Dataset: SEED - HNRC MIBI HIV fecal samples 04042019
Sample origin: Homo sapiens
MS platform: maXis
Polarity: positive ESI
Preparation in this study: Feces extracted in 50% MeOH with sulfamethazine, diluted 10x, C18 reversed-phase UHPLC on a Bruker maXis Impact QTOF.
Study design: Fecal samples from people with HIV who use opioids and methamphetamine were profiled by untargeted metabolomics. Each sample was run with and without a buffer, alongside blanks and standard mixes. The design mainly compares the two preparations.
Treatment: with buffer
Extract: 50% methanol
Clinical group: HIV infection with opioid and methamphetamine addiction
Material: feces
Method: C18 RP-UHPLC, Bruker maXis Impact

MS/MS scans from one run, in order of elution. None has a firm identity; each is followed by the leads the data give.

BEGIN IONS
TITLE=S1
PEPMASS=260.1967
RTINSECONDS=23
72.0797 7
84.0809 100 C5H10N+
85.0828 7
86.0971 12 C5H12N+
100.0242 5
129.1031 19 C6H13N2O+
130.0501 8 C5H8NO3+
130.0877 7
180.1408 6
243.1687 14
END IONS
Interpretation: [M+H]+ of C12H25N3O3; a weak lead is H-Lys-Leu-OH, CC(C)CC(NC(=O)C(N)CCCCN)C(=O)O or something close to it. Likely class: Carboxylic acids and derivatives.
Chance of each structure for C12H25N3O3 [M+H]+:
H-Lys-Leu-OH, CC(C)CC(NC(=O)C(N)CCCCN)C(=O)O: 55%
Lysyl-Isoleucine, CCC(C)C(NC(=O)C(N)CCCCN)C(=O)O: 4%
none of these: 41%

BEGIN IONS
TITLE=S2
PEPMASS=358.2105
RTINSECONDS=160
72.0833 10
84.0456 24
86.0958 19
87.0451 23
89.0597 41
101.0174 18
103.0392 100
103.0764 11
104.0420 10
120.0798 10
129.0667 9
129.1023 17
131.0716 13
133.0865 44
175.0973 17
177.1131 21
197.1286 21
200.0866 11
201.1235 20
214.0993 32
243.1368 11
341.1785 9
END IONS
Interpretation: Small ions: 129.1023 C6H13N2O+, 103.0392 C4H7O3+, 89.0597 C4H9O2+. Possible markers: 89.0597 (polyethylene glycol unit).

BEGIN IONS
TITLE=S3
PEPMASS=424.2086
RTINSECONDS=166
84.0463 5
84.0811 17 C5H10N+
86.0969 9 C5H12N+
102.0554 11 C4H8NO2+
119.0511 8
120.0802 6 C8H10N+
129.0645 5
129.1043 15
132.0830 5
132.1024 5 C6H14NO2+
135.0667 5
136.0752 100 C8H10NO+
137.0760 4
173.1298 5
202.0865 13 C12H12NO2+
220.0966 16 C12H14NO3+
247.1064 32
248.1124 7
265.1174 36
END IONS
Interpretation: [M+H]+ of C20H29N3O7; a weak lead is Glu-Tyr-Leu, CC(C)CC(NC(=O)C(Cc1ccc(O)cc1)NC(=O)C(N)CCC(=O)O)C(=O)O or something close to it.
Chance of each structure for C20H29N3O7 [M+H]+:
Glu-Tyr-Ile, CCC(C)C(NC(=O)C(Cc1ccc(O)cc1)NC(=O)C(N)CCC(=O)O)C(=O)O: 6%
Glu-Tyr-Leu, CC(C)CC(NC(=O)C(Cc1ccc(O)cc1)NC(=O)C(N)CCC(=O)O)C(=O)O: 5%
none of these: 89%

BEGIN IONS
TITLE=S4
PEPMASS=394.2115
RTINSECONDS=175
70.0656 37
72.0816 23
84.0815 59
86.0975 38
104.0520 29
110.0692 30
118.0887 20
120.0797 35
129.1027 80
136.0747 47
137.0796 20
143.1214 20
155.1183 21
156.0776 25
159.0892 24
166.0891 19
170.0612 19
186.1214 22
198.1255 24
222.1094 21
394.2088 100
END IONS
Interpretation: Small ions: 155.1183 C8H15N2O+, 129.1027 C6H13N2O+, 84.0815 C5H10N+, 70.0656 C4H8N+. Possible markers: 84.0815 (lysine or pipecolate immonium), 70.0656 (proline immonium).

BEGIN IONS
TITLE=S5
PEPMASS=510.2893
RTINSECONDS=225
128.0697 11
129.1023 7
140.1047 4
173.1306 5
412.3209 100 C27H42NO2+ (H2O4S lost)
413.3230 36
414.3274 6
428.2311 5
430.3338 47 C27H44NO3+ (SO3 lost)
431.3334 21
510.2877 78 precursor
END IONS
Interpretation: Tentative composition C27H44NO6S+. Another ion of the same compound would help confirm this.

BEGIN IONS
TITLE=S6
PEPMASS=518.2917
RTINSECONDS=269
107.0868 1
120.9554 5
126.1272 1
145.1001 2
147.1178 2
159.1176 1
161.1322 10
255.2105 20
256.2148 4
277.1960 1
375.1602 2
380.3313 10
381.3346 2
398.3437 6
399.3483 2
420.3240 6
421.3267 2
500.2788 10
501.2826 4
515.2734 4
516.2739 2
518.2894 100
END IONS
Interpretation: Tentative composition C27H45NNaO5S+. Another ion of the same compound would help confirm this.

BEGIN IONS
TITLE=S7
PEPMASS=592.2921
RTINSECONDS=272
120.9560 5
182.1165 6
255.2114 43 C19H27+
256.2146 10
375.1567 9
387.2666 10
394.3141 8 C24H44NOS+
412.3204 11
416.2925 12
434.3029 22 C27H41NNaO2+
435.3065 6
454.3320 8
466.2323 8
467.2406 6
485.2345 20
514.2598 20 C27H41NNaO5S+ (C2H6O3 lost)
515.2633 8
532.2684 100
533.2734 33
534.2717 8
574.2819 14 C29H45NNaO7S+ (H2O lost)
592.2911 53 precursor
END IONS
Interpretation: Ion C29H47NNaO8S+, likely [M+Na]+ of C29H47NO8S; structure open.

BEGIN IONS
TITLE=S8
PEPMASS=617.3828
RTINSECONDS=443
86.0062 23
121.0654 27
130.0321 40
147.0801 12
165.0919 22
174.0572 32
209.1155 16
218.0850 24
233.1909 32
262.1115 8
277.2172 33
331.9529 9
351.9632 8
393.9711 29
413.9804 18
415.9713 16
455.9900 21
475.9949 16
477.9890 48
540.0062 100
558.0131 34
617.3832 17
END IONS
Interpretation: Small ions: 165.0919 C10H13O2+, 121.0654 C8H9O+.

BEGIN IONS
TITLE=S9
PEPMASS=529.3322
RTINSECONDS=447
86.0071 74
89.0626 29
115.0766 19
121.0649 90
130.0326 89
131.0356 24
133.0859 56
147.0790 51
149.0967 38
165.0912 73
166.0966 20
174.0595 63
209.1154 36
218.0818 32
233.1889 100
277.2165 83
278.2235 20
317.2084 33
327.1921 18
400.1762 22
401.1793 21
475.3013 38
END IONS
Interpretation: Neutral losses: 3 H2O to 475.3013. Small ions: 149.0967 C10H13O+, 121.0649 C8H9O+.

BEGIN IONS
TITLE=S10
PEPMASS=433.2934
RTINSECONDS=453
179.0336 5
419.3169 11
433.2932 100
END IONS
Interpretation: Tentative composition C24H42NaO5+. Another ion of the same compound would help confirm this.

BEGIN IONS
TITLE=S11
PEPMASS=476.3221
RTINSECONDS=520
194.0269 13 C9H8NO2S+
458.3105 100 C28H44NO2S+ (H2O lost)
459.3135 34
460.3141 9
END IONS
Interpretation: Tentative composition C28H46NO3S+.

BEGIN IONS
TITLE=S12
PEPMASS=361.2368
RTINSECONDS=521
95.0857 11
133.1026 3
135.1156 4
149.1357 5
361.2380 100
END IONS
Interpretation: Composition C22H33O4+; not identified further.

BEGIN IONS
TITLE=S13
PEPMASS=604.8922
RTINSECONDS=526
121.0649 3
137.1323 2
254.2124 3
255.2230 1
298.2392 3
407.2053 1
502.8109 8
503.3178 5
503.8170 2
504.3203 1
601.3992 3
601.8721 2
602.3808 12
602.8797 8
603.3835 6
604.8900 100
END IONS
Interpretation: Small ions: 137.1323 C10H17+, 121.0649 C8H9O+.

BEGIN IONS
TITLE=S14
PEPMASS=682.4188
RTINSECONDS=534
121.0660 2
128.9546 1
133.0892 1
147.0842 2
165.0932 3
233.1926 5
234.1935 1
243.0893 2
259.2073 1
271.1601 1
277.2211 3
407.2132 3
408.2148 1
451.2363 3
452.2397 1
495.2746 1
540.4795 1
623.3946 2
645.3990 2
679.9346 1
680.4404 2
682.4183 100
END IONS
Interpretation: No annotation.

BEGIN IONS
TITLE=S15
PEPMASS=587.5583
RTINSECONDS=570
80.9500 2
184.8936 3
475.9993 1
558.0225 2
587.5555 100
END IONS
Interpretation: Likely inorganic or metal-containing ion.

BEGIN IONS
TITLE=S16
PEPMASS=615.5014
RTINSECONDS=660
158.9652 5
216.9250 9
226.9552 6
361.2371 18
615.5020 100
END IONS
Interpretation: Likely inorganic or metal-containing ion.

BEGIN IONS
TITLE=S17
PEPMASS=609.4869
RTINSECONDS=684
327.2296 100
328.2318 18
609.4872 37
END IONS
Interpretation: Ranked ion formulas (unconfirmed): C32H69N2O6S+ (score 0.13, explains 87%).
